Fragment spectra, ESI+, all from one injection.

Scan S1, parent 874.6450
133.0850 6 C6H13O3+
311.2929 100 C20H39O2+
312.2977 18
595.3318 8
813.5903 3
856.5157 4
857.6213 5
871.5771 23
872.5822 9
874.6458 37 C44H92NO15+ (precursor)
Tentative composition C44H92NO15+. Elutes at 470 s.
Possible structures for C44H88O15 [M+NH4]+ (probability): CCCCCCCCCCCCCCCCCC(=O)OCCOCCOCCOCCOCCOCCOCCOCCOCCOCCOCCOCCOCCO (in silico), p=19% | not listed, p=81%

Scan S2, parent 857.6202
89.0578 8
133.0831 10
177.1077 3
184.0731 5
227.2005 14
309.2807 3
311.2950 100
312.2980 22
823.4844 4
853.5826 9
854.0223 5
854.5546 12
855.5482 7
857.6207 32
Tentative composition C44H89O15+. A better scan would help confirm this. Elutes at 470 s.

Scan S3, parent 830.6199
89.0591 7 C4H9O2+
133.0864 5
184.0719 22 C9H12O4+•
311.2930 100 C20H39O2+
312.2980 19
551.3041 6
826.5187 4
827.5375 5
827.6981 5
830.6208 60 C42H88NO14+ (precursor)
[M+NH4]+ of C42H84O14; a weak lead is CCCCCCCCCCCCCCCCCC(=O)OCCOCCOCCOCCOCCOCCOCCOCCOCCOCCOCCOCCO or something close to it. Likely class: Fatty Acyls. A better scan would help confirm this. Elutes at 471 s.
Possible structures for C42H84O14 [M+NH4]+ (probability): CCCCCCCCCCCCCCCCCC(=O)OCCOCCOCCOCCOCCOCCOCCOCCOCCOCCOCCOCCO, p=68% | not listed, p=32%

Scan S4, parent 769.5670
89.0597 4 C4H9O2+
133.0857 11 C6H13O3+
177.1129 4
184.0719 6
221.1360 5
311.2940 100 C20H39O2+
312.2966 16
313.3028 3
766.4925 6
767.5057 6
769.5644 17 C40H81O13+ (precursor)
C40H81O13+; most likely C40H80O13 as [M+H]+. No structure assigned. A better scan would help confirm this. Elutes at 473 s.
Possible structures for C40H80O13 [M+H]+ (probability): CCCCCCCCCCCCCCCCCC(=O)OCCOCCOCCOCCOCCOCCOCCOCCOCCOCCOCCO, p=38% | not listed, p=62%

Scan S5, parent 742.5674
89.0595 5 C4H9O2+
311.2941 100 C20H39O2+
312.2978 17
463.2521 6
725.5398 6 C38H77O12+ (NH3 lost)
742.5681 52 C38H80NO12+ (precursor)
[M+NH4]+ of C38H76O12; a weak lead is CCCCCCCCCCCCCCCCCC(=O)OCCOCCOCCOCCOCCOCCOCCOCCOCCOCCO or something close to it. Likely class: Fatty Acyls. Elutes at 473 s.
Possible structures for C38H76O12 [M+NH4]+ (probability): CCCCCCCCCCCCCCCCCC(=O)OCCOCCOCCOCCOCCOCCOCCOCCOCCOCCO, p=69% | not listed, p=31%

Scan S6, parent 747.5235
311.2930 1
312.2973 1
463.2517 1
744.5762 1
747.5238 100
Tentative composition C38H76NaO12+. A better scan would help confirm this. Elutes at 473 s.

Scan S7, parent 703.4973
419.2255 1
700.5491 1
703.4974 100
Composition C36H72NaO11+; not identified further. A better scan would help confirm this. Elutes at 474 s.

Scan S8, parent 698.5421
89.0601 3
133.0849 4
311.2936 100 C20H39O2+
312.2981 26
313.2975 3
419.2281 3
681.5142 9 C36H73O11+ (NH3 lost)
682.5162 3
698.5413 47 C36H76NO11+ (precursor)
[M+NH4]+ of C36H72O11; probably CCCCCCCCCCCCCCCCCC(=O)OCCOCCOCCOCCOCCOCCOCCOCCOCCO or a near isomer. Likely class: Fatty Acyls. Elutes at 475 s.
Possible structures for C36H72O11 [M+NH4]+ (probability): CCCCCCCCCCCCCCCCCC(=O)OCCOCCOCCOCCOCCOCCOCCOCCOCCO, p=70% | not listed, p=30%

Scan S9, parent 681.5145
89.0595 5 C4H9O2+
133.0846 6 C6H13O3+
177.1128 3
311.2938 100 C20H39O2+
312.2974 24
679.4376 6
681.5159 11 C36H73O11+ (precursor)
C36H73O11+; most likely C36H72O11 as [M+H]+. No structure assigned. A better scan would help confirm this. Elutes at 475 s.
Possible structures for C36H72O11 [M+H]+ (probability): CCCCCCCCCCCCCCCCCC(=O)OCCOCCOCCOCCOCCOCCOCCOCCOCCO, p=28% | not listed, p=72%

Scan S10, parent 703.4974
312.2968 1
419.2249 1 C18H36NaO9+
703.4974 100 C36H72NaO11+ (precursor)
C36H72NaO11+; most likely C36H72O11 as [M+Na]+. No structure assigned. Likely class: Fatty Acyls. A better scan would help confirm this. Elutes at 475 s.
Possible structures for C36H72O11 [M+Na]+ (probability): CCCCCCCCCCCCCCCCCC(=O)OCCOCCOCCOCCOCCOCCOCCOCCOCCO, p=43% | not listed, p=57%

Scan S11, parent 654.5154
89.0600 4
311.2939 100 C20H39O2+
312.2973 24
375.1970 3
637.4874 10 C34H69O10+ (NH3 lost)
638.4915 5
654.5146 40 C34H72NO10+ (precursor)
[M+NH4]+ of C34H68O10; probably CCCCCCCCCCCCCCCCCC(=O)OCCOCCOCCOCCOCCOCCOCCOCCO or a near isomer. Likely class: Fatty Acyls. Elutes at 475 s.
Possible structures for C34H68O10 [M+NH4]+ (probability): CCCCCCCCCCCCCCCCCC(=O)OCCOCCOCCOCCOCCOCCOCCOCCO, p=73% | not listed, p=27%

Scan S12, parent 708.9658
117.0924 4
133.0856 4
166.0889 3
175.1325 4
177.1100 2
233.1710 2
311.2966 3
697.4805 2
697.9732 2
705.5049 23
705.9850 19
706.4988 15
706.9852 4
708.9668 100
Low-mass fragments fit 133.0856 C6H13O3+. Possible markers: 133.0856 (polyethylene glycol unit). Elutes at 476 s.

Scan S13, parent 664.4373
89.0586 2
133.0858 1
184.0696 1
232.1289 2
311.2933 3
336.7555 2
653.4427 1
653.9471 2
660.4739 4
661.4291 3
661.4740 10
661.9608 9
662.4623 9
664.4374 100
Low-mass fragments fit 133.0858 C6H13O3+, 89.0586 C4H9O2+. Possible markers: 89.0586 (polyethylene glycol unit). Elutes at 479 s.

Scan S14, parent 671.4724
125.0954 22 C8H13O+
171.0998 17
189.1111 25 C9H17O4+
227.1265 100 C12H19O4+
228.1298 13
397.2213 74 C21H33O7+
398.2226 19
415.2324 85 C21H35O8+
416.2354 15
483.3671 67 C28H51O6+ (C9H16O4 lost)
484.3704 23
653.4604 76 C37H65O9+ (H2O lost)
654.4625 17
669.4339 12
Tentative composition C37H67O10+. Elutes at 481 s.

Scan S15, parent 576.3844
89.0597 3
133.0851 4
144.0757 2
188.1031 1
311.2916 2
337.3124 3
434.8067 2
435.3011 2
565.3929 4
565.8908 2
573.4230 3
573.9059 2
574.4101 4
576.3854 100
Low-mass fragments fit 144.0757 C5H10N3O2+, 89.0597 C4H9O2+. Possible markers: 89.0597 (polyethylene glycol unit). Elutes at 482 s.

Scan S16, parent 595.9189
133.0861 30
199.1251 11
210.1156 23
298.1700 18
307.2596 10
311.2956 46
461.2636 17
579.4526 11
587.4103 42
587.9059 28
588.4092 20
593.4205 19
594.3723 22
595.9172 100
No annotation. Elutes at 482 s.

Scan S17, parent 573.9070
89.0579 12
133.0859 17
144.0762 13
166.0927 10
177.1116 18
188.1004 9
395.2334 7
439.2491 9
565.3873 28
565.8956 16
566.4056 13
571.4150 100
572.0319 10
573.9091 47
Low-mass fragments fit 144.0762 C5H10N3O2+, 133.0859 C6H13O3+. Possible markers: 133.0859 (polyethylene glycol unit). Elutes at 483 s.

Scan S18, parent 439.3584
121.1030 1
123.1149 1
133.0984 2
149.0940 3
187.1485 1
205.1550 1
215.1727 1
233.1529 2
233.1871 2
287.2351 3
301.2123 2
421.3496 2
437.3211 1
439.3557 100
Tentative composition C30H47O2+. Elutes at 484 s.

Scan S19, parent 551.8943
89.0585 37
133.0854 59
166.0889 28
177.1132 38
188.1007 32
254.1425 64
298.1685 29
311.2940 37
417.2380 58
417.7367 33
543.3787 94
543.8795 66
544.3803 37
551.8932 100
Low-mass fragments fit 133.0854 C6H13O3+. Possible markers: 133.0854 (polyethylene glycol unit). Elutes at 484 s.

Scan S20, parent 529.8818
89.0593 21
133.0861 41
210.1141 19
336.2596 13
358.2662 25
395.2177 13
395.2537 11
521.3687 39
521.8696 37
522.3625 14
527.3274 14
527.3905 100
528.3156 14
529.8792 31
Low-mass fragments fit 89.0593 C4H9O2+. Possible markers: 89.0593 (polyethylene glycol unit). Elutes at 486 s.

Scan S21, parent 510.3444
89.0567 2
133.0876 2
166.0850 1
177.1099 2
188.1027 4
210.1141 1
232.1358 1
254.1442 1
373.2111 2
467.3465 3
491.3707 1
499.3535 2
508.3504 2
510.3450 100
Tentative composition C25H54NO5P2+. A better scan would help confirm this. Elutes at 487 s.

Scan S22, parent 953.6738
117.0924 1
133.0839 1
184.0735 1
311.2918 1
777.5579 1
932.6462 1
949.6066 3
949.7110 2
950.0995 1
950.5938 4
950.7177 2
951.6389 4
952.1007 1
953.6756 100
Tentative composition C48H98NaO16+. This ion alone may not settle the call. Elutes at 488 s.

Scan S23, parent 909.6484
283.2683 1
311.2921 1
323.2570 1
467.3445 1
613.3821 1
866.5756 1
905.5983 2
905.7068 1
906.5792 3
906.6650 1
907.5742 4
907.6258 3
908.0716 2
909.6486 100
Tentative composition C46H94NaO15+. This ion alone may not settle the call. Elutes at 488 s.

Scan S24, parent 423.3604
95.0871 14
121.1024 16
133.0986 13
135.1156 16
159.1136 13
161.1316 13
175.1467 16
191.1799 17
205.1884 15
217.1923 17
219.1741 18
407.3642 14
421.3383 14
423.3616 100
Composition C30H47O+; not identified further. A better scan would help confirm this. Elutes at 488 s.

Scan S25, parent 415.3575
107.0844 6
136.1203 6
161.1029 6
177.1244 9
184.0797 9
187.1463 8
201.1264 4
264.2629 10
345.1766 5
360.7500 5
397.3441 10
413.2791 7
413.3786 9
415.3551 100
Composition C28H47O2+; not identified further. Elutes at 491 s.

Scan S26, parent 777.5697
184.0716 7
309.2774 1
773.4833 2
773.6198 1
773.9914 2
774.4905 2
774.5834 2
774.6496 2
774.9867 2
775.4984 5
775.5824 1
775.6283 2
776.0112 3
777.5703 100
Unassigned. Elutes at 493 s.

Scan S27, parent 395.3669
81.0693 8 C6H9+
85.1011 3 C6H13+
95.0838 3
131.0853 4 C10H11+
133.0992 9
145.1003 12 C11H13+
147.1146 9
159.1160 11 C12H15+
173.1322 6 C13H17+
199.1468 3 C15H19+ (C14H28 lost)
213.1664 4
241.1904 3
255.2098 3 C19H27+ (C10H20 lost)
395.3664 100 C29H47+ (precursor)
Tentative composition C29H47+. Likely class: Steroids and steroid derivatives. Elutes at 493 s.
Possible structures (probability): Ikshusterol, CCC(CCC(C)C1CCC2C3C(O)C=C4CC(O)CCC4(C)C3CCC12C)C(C)C as [M+H-2H2O]+, p=19% | Stigmast-4-ene-3,6-diol, CCC(CCC(C)C1CCC2C3CC(O)C4=CC(O)CCC4(C)C3CCC12C)C(C)C as [M+H-2H2O]+, p=4% | CCC(CCC(C)C1CCC2C3C=CC4=CC=CCC4(C)C3CCC12C)C(C)C as [M+H]+, p=4% | not listed, p=73%

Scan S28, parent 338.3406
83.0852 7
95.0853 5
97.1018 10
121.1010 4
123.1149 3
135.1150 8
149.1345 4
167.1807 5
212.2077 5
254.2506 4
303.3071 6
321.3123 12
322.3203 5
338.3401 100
Composition C22H44NO+; not identified further. Elutes at 494 s.

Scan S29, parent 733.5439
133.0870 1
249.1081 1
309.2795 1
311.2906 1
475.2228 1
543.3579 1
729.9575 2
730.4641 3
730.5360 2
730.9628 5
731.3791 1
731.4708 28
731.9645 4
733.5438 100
Tentative composition C38H78NaO11+. This ion alone may not settle the call. Elutes at 495 s.
